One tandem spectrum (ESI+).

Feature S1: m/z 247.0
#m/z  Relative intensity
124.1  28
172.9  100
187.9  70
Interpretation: Reads as inorganic or metal-containing ion. A better scan would help confirm this. Confidence 0.78. It comes off at 7.1 min.

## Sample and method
Acquired on: ABI Sciex 5600 TripleTOF
Study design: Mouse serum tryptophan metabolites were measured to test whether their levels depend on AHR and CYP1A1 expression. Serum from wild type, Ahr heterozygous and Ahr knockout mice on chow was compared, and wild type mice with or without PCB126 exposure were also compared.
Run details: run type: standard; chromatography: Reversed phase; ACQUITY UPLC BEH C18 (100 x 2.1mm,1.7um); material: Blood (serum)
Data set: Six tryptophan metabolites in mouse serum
